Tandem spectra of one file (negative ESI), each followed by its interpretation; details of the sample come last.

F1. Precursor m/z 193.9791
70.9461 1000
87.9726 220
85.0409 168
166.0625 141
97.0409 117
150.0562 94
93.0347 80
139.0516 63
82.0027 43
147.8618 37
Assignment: Not annotated. Observed at 200 s. Collision energy 77.

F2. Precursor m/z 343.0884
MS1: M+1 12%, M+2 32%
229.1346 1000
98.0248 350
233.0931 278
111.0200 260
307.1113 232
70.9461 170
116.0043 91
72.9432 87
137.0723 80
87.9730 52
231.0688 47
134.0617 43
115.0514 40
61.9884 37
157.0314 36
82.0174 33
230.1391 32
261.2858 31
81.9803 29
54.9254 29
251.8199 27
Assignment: [M+Cl]- of C15H20N2O3S, probably benzylpenilloic acid, CC1(C)SC(CNC(=O)Cc2ccccc2)NC1C(=O)O. Another ion of the same compound would help confirm this. (p = 0.71). Observed at 200 s. Collision energy 77.

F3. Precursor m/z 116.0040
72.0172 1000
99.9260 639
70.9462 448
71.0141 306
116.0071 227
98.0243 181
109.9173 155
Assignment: Mass differences fit C2H7N to 70.9462. Observed at 203 s. Collision energy 77.

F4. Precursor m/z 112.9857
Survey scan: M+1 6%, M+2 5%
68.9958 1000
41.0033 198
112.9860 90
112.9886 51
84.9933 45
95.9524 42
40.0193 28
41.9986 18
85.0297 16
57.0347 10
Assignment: [M-H]- of C2HF3O2, probably Trifluoroacetic acid, O=C(O)C(F)(F)F. (p = 0.81). Observed at 200 s. Collision energy 77.
Ranked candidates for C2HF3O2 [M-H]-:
- 0.81 Trifluoroacetic acid, O=C(O)C(F)(F)F
- 0.19 none of these

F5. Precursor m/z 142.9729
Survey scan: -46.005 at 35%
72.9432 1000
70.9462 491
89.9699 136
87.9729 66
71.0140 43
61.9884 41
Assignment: Reads as inorganic or metal-containing ion. (p = 0.80). Observed at 199 s. Collision energy 77.

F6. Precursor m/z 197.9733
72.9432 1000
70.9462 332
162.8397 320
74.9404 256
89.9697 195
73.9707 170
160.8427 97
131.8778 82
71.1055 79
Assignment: Reads as inorganic or metal-containing ion. (p = 0.80). Observed at 201 s. Collision energy 77.

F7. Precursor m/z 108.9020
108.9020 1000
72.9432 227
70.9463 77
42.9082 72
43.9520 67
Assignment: Reads as inorganic or metal-containing ion. (p = 0.65). Observed at 202 s. Collision energy 77.

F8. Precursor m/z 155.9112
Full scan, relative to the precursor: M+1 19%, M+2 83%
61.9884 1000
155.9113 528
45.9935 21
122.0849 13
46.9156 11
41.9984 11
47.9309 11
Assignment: Reads as inorganic or metal-containing ion. This scan alone may not settle the call. (p = 0.78). Observed at 203 s. Collision energy 77.

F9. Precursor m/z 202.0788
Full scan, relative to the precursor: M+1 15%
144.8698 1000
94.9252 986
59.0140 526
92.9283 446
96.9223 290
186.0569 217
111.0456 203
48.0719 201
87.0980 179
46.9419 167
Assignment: Unassigned. Observed at 200 s. Collision energy 77.

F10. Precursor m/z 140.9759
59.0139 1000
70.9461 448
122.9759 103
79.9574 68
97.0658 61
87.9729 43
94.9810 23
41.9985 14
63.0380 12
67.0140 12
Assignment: Reads as inorganic or metal-containing ion. (p = 0.80). Observed at 199 s. Collision energy 77.

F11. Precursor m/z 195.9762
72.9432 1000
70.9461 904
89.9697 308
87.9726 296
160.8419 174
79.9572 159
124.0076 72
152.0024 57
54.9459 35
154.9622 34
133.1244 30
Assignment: Reads as inorganic or metal-containing ion. (p = 0.80). Observed at 205 s. Collision energy 77.

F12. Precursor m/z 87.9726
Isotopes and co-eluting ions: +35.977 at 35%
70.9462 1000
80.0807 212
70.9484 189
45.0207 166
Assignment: Reads as inorganic or metal-containing ion. (p = 0.65). Observed at 205 s. Collision energy 77.

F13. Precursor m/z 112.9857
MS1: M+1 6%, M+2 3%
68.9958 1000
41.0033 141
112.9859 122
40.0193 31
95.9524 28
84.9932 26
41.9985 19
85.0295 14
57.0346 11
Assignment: [M-H]- of C2HF3O2, probably Trifluoroacetic acid, O=C(O)C(F)(F)F. Likely class: Carboxylic acids and derivatives. This scan alone may not settle the call. (p = 0.78). Observed at 205 s. Collision energy 77.
Ranked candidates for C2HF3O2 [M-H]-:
- 0.78 Trifluoroacetic acid, O=C(O)C(F)(F)F
- 0.22 none of these

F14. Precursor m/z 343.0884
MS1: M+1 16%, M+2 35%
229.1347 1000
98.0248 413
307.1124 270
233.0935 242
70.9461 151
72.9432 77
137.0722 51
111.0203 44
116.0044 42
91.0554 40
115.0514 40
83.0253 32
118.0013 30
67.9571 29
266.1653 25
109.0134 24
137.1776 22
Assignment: [M+Cl]- of C15H20N2O3S, probably benzylpenilloic acid, CC1(C)SC(CNC(=O)Cc2ccccc2)NC1C(=O)O. Another ion of the same compound would help confirm this. (p = 0.72). Observed at 204 s. Collision energy 77.

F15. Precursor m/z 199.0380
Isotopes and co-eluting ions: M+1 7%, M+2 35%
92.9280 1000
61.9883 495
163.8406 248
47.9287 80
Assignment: Reads as inorganic or metal-containing ion. (p = 0.80). Observed at 200 s. Collision energy 77.

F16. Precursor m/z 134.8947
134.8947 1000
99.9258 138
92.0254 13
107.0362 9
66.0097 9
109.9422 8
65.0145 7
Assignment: Unknown. The spectrum may be mixed. Observed at 206 s. Collision energy 77.

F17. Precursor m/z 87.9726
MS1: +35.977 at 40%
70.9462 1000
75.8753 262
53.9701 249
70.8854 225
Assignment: Reads as inorganic or metal-containing ion. (p = 0.65). Observed at 200 s. Collision energy 77.

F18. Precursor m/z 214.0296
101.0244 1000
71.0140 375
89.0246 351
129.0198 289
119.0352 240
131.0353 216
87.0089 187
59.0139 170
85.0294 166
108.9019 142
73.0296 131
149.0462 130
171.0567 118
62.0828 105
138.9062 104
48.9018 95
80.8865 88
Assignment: Fragments with one fitting formula: 101.0244 C4H5O3-, 87.0089 C3H3O3-, 85.0294 C4H5O2-, 71.0140 C3H3O2-, 59.0139 C2H3O2-. The spectrum may be mixed. Observed at 205 s. Collision energy 77.

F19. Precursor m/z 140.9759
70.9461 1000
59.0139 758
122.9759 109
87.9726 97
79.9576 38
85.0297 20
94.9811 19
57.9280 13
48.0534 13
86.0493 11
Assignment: Reads as inorganic or metal-containing ion. (p = 0.80). Observed at 204 s. Collision energy 77.

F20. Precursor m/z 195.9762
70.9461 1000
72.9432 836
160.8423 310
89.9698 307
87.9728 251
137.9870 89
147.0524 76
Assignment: Reads as inorganic or metal-containing ion. (p = 0.80). Observed at 200 s. Collision energy 77.

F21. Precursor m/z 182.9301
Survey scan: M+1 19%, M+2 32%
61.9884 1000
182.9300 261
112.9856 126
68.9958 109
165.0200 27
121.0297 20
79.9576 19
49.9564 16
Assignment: Reads as inorganic or metal-containing ion. (p = 0.80). Observed at 205 s. Collision energy 77.

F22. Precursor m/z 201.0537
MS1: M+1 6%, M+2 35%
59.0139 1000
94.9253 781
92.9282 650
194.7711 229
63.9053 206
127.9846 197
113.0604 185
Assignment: Ion formula C6H14ClO5-; adduct and structure open. Another ion of the same compound would help confirm this. Much of the strong signal is not assigned to this ion. Observed at 202 s. Collision energy 77.

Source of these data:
Species: Mus musculus
MS platform: Thermo orbitrap exploris 240
Study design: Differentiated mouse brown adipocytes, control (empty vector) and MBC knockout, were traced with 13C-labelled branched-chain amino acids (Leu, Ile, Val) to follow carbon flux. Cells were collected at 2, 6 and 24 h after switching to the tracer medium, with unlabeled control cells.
Material: differentiated brown adipocytes
Time: 6 h
Genotype: MBC knockout
Treatment: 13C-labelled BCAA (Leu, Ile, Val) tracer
Sample: Cell
Dataset: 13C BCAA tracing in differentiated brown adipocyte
